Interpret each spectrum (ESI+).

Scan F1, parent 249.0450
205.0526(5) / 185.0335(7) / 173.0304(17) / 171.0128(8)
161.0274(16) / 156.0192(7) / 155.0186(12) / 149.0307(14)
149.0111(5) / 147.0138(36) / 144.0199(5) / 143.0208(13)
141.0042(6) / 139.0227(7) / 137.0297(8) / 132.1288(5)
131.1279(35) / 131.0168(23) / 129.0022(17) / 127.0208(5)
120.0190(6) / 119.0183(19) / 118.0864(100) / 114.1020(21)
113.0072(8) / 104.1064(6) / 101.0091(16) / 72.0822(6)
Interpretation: No confident match or formula. Observed at 14 s.

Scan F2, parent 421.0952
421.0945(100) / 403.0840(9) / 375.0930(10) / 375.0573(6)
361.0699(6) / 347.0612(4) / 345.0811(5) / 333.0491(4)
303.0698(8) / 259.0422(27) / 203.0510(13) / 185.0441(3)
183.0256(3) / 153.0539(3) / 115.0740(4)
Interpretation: Precursor loses H2O to 403.0840, C6H10O5 to 259.0422. Observed at 24 s.

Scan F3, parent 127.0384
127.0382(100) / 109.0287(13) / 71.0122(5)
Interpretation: Ion formula C6H7O3+; adduct and structure open. This scan alone may not settle the call. Observed at 48 s.
Peaks: 71.0122 C3H3O2+; 109.0287 C6H5O2+; 127.0382 precursor

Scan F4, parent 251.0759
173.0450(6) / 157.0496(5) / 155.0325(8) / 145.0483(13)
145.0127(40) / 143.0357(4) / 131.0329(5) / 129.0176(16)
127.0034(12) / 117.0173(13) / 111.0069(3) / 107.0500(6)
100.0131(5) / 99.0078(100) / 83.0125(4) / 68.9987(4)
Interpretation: C9H15O8+; most likely C9H14O8 as [M+H]+. No structure assigned. Observed at 68 s.
Peaks: 99.0078 C4H3O3+; 117.0173 C4H5O4+; 127.0034 C5H3O4+; 129.0176 C5H5O4+; 131.0329 C5H7O4+; 145.0127 C5H5O5+; 157.0496 C7H9O4+; 173.0450 C7H9O5+

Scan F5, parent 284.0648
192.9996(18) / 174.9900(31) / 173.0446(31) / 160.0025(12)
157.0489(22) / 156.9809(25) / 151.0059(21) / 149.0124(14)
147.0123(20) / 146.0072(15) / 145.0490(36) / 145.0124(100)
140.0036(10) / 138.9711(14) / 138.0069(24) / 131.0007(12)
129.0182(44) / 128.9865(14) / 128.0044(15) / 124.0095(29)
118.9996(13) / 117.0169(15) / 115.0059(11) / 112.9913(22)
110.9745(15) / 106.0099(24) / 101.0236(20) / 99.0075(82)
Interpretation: Precursor loses C6H10O4 to 138.0069. Low-mass fragments fit 101.0236 C4H5O3+, 99.0075 C4H3O3+. Observed at 174 s.

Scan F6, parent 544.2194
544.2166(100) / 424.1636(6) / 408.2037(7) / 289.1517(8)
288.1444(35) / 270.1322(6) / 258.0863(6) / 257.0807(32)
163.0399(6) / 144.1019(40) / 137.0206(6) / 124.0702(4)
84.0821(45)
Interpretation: C28H34NO10+; most likely C28H33NO10 as [M+H]+. No structure assigned. Observed at 230 s.
Peaks: 144.1019 C7H14NO2+; 257.0807 C15H13O4+; 270.1322 C13H20NO5+; 288.1444 C13H22NO6+; 544.2166 precursor

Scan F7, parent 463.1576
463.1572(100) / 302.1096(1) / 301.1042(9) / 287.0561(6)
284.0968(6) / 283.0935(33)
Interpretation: Formula candidates: C17H28N4O9P+, score 0.09. Precursor loses C6H10O5 to 301.1042, C6H12O6 to 283.0935. Observed at 241 s.

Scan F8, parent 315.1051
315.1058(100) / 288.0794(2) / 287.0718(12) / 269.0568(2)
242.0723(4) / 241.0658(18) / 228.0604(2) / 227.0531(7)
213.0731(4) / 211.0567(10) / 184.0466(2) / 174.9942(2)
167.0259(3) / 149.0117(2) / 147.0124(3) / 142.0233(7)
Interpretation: C12H20NaO8+; most likely C12H20O8 as [M+Na]+. No structure assigned. Observed at 249 s.
Possible structures for C12H20O8 [M+Na]+ (probability): triethyl (1S,2R)-1,2-dihydroxypropane-1,2,3-tricarboxylate, CCOC(=O)CC(O)(C(=O)OCC)C(O)C(=O)OCC (in silico), p=0.06; CCOC(=O)CC(O)(CC(=O)OCCO)C(=O)OCC (in silico), p=0.04; other, p=0.90
Peaks: 211.0567 C8H12NaO5+; 213.0731 C8H14NaO5+; 227.0531 C8H12NaO6+; 287.0718 C10H16NaO8+; 315.1058 precursor

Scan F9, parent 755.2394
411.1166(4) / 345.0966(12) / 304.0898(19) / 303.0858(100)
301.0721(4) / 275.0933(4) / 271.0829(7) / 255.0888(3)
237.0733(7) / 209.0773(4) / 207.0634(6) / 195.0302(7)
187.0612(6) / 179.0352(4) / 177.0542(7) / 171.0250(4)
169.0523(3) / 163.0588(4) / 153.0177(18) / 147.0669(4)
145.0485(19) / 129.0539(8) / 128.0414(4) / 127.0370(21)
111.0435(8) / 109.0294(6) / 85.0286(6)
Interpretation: Likely COc1cc(C2CC(=O)c3c(O)cc(OC4OC(COC(=O)CC(C)(O)CC(=O)O)C(O)C(O)C4OC4OC(C)C(O)C(O)C4O)cc3O2)ccc1O or a close isomer (C34H42O19, [M+H]+). Observed at 263 s.
Possible structures for C34H42O19 [M+H]+ (probability): Brutieridin, COc1ccc(C2CC(=O)c3c(O)cc(OC4OC(COC(=O)CC(C)(O)CC(=O)O)C(O)C(O)C4OC4OC(C)C(O)C(O)C4O)cc3O2)cc1O, p=0.23; COc1cc(C2CC(=O)c3c(O)cc(OC4OC(COC(=O)CC(C)(O)CC(=O)O)C(O)C(O)C4OC4OC(C)C(O)C(O)C4O)cc3O2)ccc1O, p=0.18; other, p=0.59
Peaks: 85.0286 C4H5O2+; 111.0435 C6H7O2+; 129.0539 C6H9O3+; 145.0485 C6H9O4+; 153.0177 C7H5O4+; 177.0542 C10H9O3+; 303.0858 C16H15O6+; 345.0966 C18H17O7+

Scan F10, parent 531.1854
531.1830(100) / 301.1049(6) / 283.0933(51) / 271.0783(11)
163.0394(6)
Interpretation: Tentative composition C25H32NaO11+. Observed at 289 s.
Peaks: 163.0394 C9H7O3+; 271.0783 C10H16NaO7+; 283.0933 C15H16NaO4+; 531.1830 precursor

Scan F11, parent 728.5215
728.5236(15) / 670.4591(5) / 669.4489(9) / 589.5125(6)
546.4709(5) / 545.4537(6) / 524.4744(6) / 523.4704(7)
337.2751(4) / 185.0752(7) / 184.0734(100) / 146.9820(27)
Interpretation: Tentative composition C38H76NNaO8P+. Observed at 527 s.
Peaks: 146.9820 C2H5NaO4P+; 589.5125 C36H70NaO4+; 669.4489 C35H67NaO8P+; 728.5236 precursor

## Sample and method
Source given for the study: food metagenome
MS platform: maXis
Run details: extract: ethanol-water; material: beverage; method: C18 reverse phase, positive ESI, maXis Impact HD
Project: GFOP - Food - Plate1-26;28
Tags: Food, Global FoodOmics, GFOP, Beverage
Accession: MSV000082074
